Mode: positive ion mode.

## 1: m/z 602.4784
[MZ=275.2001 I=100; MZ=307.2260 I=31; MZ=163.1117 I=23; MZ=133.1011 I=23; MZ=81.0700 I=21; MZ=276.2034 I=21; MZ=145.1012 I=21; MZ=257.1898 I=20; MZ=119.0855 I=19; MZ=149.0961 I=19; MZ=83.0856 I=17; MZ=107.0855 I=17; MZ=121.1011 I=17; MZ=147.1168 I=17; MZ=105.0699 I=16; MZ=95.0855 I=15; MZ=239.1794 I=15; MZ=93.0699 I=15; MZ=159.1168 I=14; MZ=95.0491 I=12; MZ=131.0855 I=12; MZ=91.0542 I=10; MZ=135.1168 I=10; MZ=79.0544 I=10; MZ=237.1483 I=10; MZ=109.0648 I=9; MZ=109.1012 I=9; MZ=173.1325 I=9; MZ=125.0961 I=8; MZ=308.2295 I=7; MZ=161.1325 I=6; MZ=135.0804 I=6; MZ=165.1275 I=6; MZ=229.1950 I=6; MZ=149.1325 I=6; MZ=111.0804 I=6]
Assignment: Best ion formula, uncertain: C37H64NO5+. Eluted at 6.4 min.
Peaks:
- 307.2260 C19H31O3+
- 275.2001 C18H27O2+
- 257.1898 C18H25O+
- 239.1794 C18H23+
- 237.1483 C14H21O3+
- 229.1950 C17H25+
- 173.1325 C13H17+
- 165.1275 C11H17O+
- 163.1117 C11H15O+
- 161.1325 C12H17+
- 159.1168 C12H15+
- 149.1325 C11H17+
- 149.0961 C10H13O+
- 147.1168 C11H15+
- 145.1012 C11H13+
- 135.1168 C10H15+
- 135.0804 C9H11O+
- 133.1011 C10H13+
- 131.0855 C10H11+
- 125.0961 C8H13O+
- 121.1011 C9H13+
- 119.0855 C9H11+
- 111.0804 C7H11O+
- 109.1012 C8H13+
- 109.0648 C7H9O+
- 107.0855 C8H11+
- 105.0699 C8H9+
- 95.0855 C7H11+
- 95.0491 C6H7O+
- 93.0699 C7H9+
- 91.0542 C7H7+
- 83.0856 C6H11+
- 81.0700 C6H9+
- 79.0544 C6H7+

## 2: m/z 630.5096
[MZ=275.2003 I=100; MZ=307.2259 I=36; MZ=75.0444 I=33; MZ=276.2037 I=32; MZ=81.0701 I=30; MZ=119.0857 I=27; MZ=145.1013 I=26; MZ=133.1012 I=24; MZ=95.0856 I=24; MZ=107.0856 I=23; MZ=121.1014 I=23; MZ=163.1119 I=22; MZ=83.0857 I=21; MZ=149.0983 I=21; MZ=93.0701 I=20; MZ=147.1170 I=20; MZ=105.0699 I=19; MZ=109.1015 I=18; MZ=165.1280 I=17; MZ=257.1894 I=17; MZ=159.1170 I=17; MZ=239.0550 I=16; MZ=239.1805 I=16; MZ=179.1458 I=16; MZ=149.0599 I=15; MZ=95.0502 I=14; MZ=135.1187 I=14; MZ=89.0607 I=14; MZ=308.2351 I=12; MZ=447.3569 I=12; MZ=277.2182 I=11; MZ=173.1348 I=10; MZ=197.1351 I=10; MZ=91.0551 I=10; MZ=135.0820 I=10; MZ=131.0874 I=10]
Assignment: C39H68NO5+; most likely C39H64O5 as [M+NH4]+. No structure assigned. Eluted at 6.4 min.
Peaks:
- 308.2351 C19H32O3+•
- 307.2259 C19H31O3+
- 277.2182 C18H29O2+
- 275.2003 C18H27O2+
- 257.1894 C18H25O+
- 239.1805 C18H23+
- 165.1280 C11H17O+
- 163.1119 C11H15O+
- 159.1170 C12H15+
- 149.0599 C9H9O2+
- 147.1170 C11H15+
- 145.1013 C11H13+
- 133.1012 C10H13+
- 121.1014 C9H13+
- 119.0857 C9H11+
- 109.1015 C8H13+
- 107.0856 C8H11+
- 105.0699 C8H9+
- 95.0856 C7H11+
- 95.0502 C6H7O+
- 93.0701 C7H9+
- 91.0551 C7H7+
- 83.0857 C6H11+
- 81.0701 C6H9+
- 75.0444 C3H7O2+

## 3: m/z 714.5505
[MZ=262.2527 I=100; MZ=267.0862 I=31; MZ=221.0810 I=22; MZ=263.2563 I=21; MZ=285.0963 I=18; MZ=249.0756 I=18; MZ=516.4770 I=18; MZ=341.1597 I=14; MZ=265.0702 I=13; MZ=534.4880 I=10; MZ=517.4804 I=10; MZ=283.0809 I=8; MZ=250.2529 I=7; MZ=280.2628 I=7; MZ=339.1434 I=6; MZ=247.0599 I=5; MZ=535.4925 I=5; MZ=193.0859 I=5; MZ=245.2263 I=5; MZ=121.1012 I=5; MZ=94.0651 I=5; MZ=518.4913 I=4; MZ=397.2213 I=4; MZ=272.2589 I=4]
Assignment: Tentatively the lipid HexCer 34:2;O3 (C40H75NO9, [M+H]+). This scan alone may not settle the call. Eluted at 6.4 min.
Peaks:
- 534.4880 C34H64NO3+
- 518.4913 C34H64NO2+
- 516.4770 C34H62NO2+
- 341.1597 C17H25O7+
- 339.1434 C17H23O7+
- 285.0963 C13H17O7+
- 283.0809 C13H15O7+
- 280.2628 C18H34NO+
- 272.2589 C16H34NO2+
- 267.0862 C13H15O6+
- 265.0702 C13H13O6+
- 262.2527 C18H32N+
- 250.2529 C17H32N+
- 249.0756 C13H13O5+
- 247.0599 C13H11O5+
- 245.2263 C18H29+
- 221.0810 C12H13O4+
- 193.0859 C11H13O3+
- 121.1012 C9H13+
- 94.0651 C6H8N+

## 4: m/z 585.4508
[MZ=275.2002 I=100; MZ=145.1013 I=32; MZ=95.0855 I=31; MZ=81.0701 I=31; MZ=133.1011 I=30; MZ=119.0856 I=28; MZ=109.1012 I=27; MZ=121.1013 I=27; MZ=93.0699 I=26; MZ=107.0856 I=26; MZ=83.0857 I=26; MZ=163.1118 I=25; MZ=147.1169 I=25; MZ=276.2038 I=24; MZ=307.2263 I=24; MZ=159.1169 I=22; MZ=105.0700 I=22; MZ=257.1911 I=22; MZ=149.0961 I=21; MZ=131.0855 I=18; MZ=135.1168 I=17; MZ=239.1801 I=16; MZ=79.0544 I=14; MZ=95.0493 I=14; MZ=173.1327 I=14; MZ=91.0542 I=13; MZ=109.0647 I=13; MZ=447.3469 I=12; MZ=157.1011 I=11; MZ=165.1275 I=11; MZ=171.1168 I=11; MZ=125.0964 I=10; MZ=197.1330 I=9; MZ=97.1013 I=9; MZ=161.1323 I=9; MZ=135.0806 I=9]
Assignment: Best ion formula, uncertain: C37H61O5+. Eluted at 6.4 min.
Peaks:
- 447.3469 C28H47O4+
- 307.2263 C19H31O3+
- 275.2002 C18H27O2+
- 257.1911 C18H25O+
- 239.1801 C18H23+
- 197.1330 C15H17+
- 173.1327 C13H17+
- 171.1168 C13H15+
- 165.1275 C11H17O+
- 163.1118 C11H15O+
- 161.1323 C12H17+
- 159.1169 C12H15+
- 157.1011 C12H13+
- 149.0961 C10H13O+
- 147.1169 C11H15+
- 145.1013 C11H13+
- 135.1168 C10H15+
- 135.0806 C9H11O+
- 133.1011 C10H13+
- 131.0855 C10H11+
- 125.0964 C8H13O+
- 121.1013 C9H13+
- 119.0856 C9H11+
- 109.1012 C8H13+
- 109.0647 C7H9O+
- 107.0856 C8H11+
- 105.0700 C8H9+
- 97.1013 C7H13+
- 95.0855 C7H11+
- 95.0493 C6H7O+
- 93.0699 C7H9+
- 91.0542 C7H7+
- 83.0857 C6H11+
- 81.0701 C6H9+
- 79.0544 C6H7+

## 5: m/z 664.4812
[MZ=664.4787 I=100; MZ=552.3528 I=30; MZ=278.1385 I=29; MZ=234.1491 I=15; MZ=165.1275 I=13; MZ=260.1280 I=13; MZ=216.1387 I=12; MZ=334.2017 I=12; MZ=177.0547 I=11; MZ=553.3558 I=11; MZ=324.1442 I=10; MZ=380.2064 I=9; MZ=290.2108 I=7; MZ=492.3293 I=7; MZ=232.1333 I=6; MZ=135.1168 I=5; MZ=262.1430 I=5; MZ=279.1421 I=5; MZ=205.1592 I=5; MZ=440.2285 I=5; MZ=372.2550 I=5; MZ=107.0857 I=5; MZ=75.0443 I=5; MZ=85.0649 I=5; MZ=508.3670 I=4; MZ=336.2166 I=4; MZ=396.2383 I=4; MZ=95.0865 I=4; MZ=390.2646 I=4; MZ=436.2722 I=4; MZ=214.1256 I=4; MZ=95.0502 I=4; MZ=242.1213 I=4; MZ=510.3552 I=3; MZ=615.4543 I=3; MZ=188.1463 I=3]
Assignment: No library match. Candidate ion formulas, none certain: C38H66NO8+, score 0.33. Low-mass fragments fit 135.1168 C10H15+, 107.0857 C8H11+, 95.0865 C7H11+, 95.0502 C6H7O+, 75.0443 C3H7O2+. Eluted at 6.4 min.

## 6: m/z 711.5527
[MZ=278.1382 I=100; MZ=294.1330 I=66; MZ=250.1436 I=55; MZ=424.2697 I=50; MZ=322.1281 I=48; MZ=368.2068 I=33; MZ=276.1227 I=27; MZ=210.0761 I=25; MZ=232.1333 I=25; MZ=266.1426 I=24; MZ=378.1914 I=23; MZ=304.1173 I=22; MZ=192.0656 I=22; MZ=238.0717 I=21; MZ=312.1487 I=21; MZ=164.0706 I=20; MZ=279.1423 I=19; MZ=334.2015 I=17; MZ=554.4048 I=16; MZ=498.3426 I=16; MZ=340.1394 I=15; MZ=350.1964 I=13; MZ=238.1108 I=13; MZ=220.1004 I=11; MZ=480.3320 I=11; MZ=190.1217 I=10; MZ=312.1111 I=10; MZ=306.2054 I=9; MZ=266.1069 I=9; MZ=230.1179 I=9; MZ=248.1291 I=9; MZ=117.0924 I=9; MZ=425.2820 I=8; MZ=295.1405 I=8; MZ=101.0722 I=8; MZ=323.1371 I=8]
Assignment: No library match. Candidate ion formulas, none certain: C40H75N2O8+, score 0.19. Eluted at 6.5 min.

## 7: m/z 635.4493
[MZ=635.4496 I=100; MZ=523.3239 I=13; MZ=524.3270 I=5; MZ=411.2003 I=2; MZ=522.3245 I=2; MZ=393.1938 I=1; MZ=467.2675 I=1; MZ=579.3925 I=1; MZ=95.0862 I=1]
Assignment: C35H64NaO8+; most likely C35H64O8 as [M+Na]+. No structure assigned. Class: Fatty Acyls. Eluted at 6.5 min.
Peaks:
- 635.4496 C35H64NaO8+ (precursor)
- 523.3239 C27H48NaO8+
- 411.2003 C19H32NaO8+
- 95.0862 C7H11+

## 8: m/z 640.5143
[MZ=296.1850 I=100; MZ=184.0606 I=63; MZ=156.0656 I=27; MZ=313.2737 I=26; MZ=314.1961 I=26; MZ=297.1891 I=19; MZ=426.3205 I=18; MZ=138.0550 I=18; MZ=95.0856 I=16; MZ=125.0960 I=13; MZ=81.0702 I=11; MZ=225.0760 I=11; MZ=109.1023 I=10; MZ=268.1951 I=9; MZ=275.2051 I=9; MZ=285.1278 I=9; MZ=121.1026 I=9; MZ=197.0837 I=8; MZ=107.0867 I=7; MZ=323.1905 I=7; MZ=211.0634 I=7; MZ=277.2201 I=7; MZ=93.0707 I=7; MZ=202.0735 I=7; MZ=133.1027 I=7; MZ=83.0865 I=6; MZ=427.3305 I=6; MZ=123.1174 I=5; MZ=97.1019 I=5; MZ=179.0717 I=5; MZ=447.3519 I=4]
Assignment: C37H70NO7+; most likely C37H69NO7 as [M+H]+. No structure assigned. Eluted at 6.5 min.
Peaks:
- 426.3205 C24H44NO5+
- 314.1961 C16H28NO5+
- 313.2737 C19H37O3+
- 296.1850 C16H26NO4+
- 225.0760 C11H13O5+
- 184.0606 C8H10NO4+
- 156.0656 C7H10NO3+
- 138.0550 C7H8NO2+
- 125.0960 C8H13O+
- 123.1174 C9H15+
- 109.1023 C8H13+
- 97.1019 C7H13+
- 95.0856 C7H11+
- 93.0707 C7H9+
- 83.0865 C6H11+
- 81.0702 C6H9+

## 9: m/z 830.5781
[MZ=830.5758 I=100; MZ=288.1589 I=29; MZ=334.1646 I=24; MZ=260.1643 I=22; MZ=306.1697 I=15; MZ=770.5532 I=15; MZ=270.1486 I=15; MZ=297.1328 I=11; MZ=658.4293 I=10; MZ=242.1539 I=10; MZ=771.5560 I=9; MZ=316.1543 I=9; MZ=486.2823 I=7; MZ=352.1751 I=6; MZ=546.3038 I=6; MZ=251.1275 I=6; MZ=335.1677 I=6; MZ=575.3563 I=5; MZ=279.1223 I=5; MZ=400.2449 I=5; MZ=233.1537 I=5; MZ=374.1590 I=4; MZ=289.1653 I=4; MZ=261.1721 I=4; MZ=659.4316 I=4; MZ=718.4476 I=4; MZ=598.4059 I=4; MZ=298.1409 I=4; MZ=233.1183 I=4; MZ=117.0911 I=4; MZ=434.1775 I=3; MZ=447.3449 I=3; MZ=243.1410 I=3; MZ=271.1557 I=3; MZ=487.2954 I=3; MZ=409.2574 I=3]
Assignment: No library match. No confident formula. Eluted at 6.5 min.

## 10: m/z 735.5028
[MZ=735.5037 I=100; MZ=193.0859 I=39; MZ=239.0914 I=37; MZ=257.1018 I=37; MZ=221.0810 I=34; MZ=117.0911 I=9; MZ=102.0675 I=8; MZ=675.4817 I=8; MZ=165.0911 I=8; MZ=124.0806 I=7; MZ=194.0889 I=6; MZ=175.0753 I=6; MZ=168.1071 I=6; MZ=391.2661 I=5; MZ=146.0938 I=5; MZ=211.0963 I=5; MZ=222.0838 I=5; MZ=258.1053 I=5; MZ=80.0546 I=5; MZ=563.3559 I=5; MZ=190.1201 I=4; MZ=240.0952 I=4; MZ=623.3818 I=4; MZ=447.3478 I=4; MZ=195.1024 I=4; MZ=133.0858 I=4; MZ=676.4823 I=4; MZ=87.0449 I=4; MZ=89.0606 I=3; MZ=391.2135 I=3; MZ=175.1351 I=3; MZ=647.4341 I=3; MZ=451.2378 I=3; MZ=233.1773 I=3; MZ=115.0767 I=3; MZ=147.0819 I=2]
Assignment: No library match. No confident formula. Precursor loses C2H4O2 to 675.4817. Low-mass fragments fit 89.0606 C4H9O2+, 87.0449 C4H7O2+. Eluted at 6.5 min.

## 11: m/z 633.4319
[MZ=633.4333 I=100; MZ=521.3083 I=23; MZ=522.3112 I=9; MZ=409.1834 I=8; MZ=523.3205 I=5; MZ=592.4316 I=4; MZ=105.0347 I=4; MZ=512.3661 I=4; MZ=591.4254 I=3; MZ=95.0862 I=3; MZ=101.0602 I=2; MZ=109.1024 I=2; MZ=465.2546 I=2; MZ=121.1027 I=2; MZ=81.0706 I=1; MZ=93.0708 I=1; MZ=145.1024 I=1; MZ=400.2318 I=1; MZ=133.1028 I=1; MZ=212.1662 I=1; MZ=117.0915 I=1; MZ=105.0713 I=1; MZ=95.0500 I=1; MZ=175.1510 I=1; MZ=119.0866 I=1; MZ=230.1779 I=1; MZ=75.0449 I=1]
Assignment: Best ion formula, uncertain: C35H62NaO8+. This scan alone may not settle the call. Eluted at 6.5 min.
Structure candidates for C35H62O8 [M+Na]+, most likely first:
- CCCCCCCCCCC(O)C1CCC(C(O)CCC(O)C2CCC(CCCCCC(O)CC3=CC(C)OC3=O)O2)O1 (0.07)
- CC=C(C)C(=O)OC(CC(=O)OCCCCCCCC)(CC(=O)OCCCCCCCC)C(=O)OCCCCCCCC (in silico) (0.03)
- none of these (0.90)
Peaks:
- 633.4333 C35H62NaO8+ (precursor)
- 521.3083 C27H46NaO8+
- 409.1834 C19H30NaO8+
- 119.0866 C9H11+
- 117.0915 C6H13O2+
- 101.0602 C5H9O2+
- 95.0862 C7H11+
- 95.0500 C6H7O+
- 93.0708 C7H9+
- 81.0706 C6H9+
- 75.0449 C3H7O2+

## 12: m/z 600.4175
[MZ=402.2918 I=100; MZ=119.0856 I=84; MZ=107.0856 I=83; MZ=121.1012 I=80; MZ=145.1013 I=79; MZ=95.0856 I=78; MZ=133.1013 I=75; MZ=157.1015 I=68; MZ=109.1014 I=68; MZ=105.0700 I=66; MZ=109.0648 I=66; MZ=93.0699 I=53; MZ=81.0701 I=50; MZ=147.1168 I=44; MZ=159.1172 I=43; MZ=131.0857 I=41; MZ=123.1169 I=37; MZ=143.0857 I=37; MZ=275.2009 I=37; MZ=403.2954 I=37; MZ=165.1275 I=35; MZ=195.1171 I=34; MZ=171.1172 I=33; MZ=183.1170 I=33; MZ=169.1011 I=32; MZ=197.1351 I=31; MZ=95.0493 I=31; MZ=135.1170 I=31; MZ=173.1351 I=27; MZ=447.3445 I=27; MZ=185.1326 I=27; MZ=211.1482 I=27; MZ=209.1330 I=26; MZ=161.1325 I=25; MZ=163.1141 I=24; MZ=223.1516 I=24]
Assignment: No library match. Candidate ion formulas, none certain: C36H59NO4P+, score 0.17. Low-mass fragments fit 171.1172 C13H15+, 169.1011 C13H13+, 161.1325 C12H17+, 159.1172 C12H15+, 157.1015 C12H13+, 147.1168 C11H15+, 145.1013 C11H13+, 143.0857 C11H11+, 135.1170 C10H15+, 133.1013 C10H13+, 131.0857 C10H11+, 123.1169 C9H15+, 121.1012 C9H13+, 119.0856 C9H11+, 109.1014 C8H13+, 107.0856 C8H11+, 105.0700 C8H9+, 95.0856 C7H11+, 93.0699 C7H9+, 81.0701 C6H9+. Eluted at 6.5 min.

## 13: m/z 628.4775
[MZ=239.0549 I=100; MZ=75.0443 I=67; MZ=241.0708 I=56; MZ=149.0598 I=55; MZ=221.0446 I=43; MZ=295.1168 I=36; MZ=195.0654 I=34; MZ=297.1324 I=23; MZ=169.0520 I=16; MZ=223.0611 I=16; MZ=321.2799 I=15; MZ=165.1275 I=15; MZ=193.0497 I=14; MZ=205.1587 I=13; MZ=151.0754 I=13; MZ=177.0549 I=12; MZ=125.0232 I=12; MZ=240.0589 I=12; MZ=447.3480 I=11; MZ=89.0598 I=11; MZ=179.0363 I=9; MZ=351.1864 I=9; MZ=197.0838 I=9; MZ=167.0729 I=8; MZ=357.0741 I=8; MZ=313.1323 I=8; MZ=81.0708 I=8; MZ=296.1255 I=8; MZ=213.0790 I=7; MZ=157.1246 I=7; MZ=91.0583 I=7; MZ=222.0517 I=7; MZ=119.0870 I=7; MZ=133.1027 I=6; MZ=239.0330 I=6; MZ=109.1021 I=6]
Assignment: Best ion formula, uncertain: C35H66NO8+. This scan alone may not settle the call. Eluted at 6.6 min.
Peaks:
- 321.2799 C21H37O2+
- 297.1324 C15H21O6+
- 295.1168 C15H19O6+
- 241.0708 C11H13O6+
- 239.0549 C11H11O6+
- 223.0611 C11H11O5+
- 221.0446 C11H9O5+
- 205.1587 C14H21O+
- 195.0654 C10H11O4+
- 193.0497 C10H9O4+
- 177.0549 C10H9O3+
- 169.0520 C11H7NO+•
- 165.1275 C11H17O+
- 151.0754 C9H11O2+
- 149.0598 C9H9O2+
- 125.0232 C6H5O3+
- 109.1021 C8H13+
- 81.0708 C6H9+
- 75.0443 C3H7O2+

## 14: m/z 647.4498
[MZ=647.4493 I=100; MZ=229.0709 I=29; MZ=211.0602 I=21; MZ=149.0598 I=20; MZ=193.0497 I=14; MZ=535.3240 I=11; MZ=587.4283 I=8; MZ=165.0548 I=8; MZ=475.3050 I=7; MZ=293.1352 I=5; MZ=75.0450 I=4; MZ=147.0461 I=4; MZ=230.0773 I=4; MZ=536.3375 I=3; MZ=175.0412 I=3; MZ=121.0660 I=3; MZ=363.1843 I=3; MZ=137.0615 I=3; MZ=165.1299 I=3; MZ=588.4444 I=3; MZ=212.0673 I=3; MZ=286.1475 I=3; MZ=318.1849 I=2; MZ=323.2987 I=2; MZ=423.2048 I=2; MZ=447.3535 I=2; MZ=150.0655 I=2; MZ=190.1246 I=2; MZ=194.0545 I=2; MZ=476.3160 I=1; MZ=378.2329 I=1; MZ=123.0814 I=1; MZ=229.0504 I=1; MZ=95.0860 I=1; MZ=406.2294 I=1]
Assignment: C36H64NaO8+; most likely C36H64O8 as [M+Na]+. No structure assigned. Eluted at 6.6 min.
Peaks:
- 647.4493 C36H64NaO8+ (precursor)
- 587.4283 C34H60NaO6+
- 535.3240 C28H48NaO8+
- 475.3050 C26H44NaO6+
- 293.1352 C14H22NaO5+
- 229.0709 C10H13O6+
- 229.0504 C13H9O4+
- 211.0602 C10H11O5+
- 193.0497 C10H9O4+
- 165.0548 C9H9O3+
- 149.0598 C9H9O2+
- 123.0814 C8H11O+
- 95.0860 C7H11+
- 75.0450 C3H7O2+

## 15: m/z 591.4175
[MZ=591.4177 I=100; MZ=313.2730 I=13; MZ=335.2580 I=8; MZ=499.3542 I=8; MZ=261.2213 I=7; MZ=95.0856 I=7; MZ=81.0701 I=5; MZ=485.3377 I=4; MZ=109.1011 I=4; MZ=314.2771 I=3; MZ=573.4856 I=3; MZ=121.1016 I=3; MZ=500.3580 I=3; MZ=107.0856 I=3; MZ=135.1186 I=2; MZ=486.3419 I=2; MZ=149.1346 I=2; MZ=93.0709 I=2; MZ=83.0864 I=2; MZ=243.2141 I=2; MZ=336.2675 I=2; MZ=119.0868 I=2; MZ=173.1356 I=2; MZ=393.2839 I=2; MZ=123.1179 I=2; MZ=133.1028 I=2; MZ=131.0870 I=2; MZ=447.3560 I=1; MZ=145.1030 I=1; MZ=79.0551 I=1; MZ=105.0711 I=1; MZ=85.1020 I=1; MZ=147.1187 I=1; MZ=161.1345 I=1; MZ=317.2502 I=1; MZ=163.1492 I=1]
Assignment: The ion is C40H56NaO2+. This ion alone may not settle the call. Eluted at 6.6 min.

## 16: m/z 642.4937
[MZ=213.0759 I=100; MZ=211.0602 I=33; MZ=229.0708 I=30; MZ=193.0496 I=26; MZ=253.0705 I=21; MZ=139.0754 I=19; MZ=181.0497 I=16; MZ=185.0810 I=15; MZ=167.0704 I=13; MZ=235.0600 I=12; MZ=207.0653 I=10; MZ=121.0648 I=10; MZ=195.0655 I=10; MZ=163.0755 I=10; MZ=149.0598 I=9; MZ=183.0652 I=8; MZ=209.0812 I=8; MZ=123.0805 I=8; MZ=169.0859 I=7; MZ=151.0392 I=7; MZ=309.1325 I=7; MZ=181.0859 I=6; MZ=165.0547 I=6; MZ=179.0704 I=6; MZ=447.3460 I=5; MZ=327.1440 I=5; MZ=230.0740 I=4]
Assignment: C36H68NO8+; most likely C36H64O8 as [M+NH4]+. No structure assigned. Class: Carboxylic acids and derivatives. This scan alone may not settle the call. Eluted at 6.6 min.
Peaks:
- 327.1440 C16H23O7+
- 309.1325 C16H21O6+
- 253.0705 C12H13O6+
- 235.0600 C12H11O5+
- 229.0708 C10H13O6+
- 213.0759 C10H13O5+
- 211.0602 C10H11O5+
- 209.0812 C11H13O4+
- 207.0653 C11H11O4+
- 195.0655 C10H11O4+
- 193.0496 C10H9O4+
- 185.0810 C9H13O4+
- 183.0652 C9H11O4+
- 181.0859 C10H13O3+
- 181.0497 C9H9O4+
- 179.0704 C10H11O3+
- 169.0859 C9H13O3+
- 167.0704 C9H11O3+
- 165.0547 C9H9O3+
- 163.0755 C10H11O2+
- 151.0392 C8H7O3+
- 149.0598 C9H9O2+
- 139.0754 C8H11O2+
- 123.0805 C8H11O+
- 121.0648 C8H9O+

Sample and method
Organism: Zea mays
Mass spectrometer: Q-Exactive
Study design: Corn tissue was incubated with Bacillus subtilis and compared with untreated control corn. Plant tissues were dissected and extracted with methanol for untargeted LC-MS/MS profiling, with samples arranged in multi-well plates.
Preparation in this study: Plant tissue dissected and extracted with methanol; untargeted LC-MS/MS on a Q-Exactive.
Treatment: untreated control
Extract: methanol
Material: corn plant tissue
Dataset: Corn-Bacillus Interaction V
Keywords: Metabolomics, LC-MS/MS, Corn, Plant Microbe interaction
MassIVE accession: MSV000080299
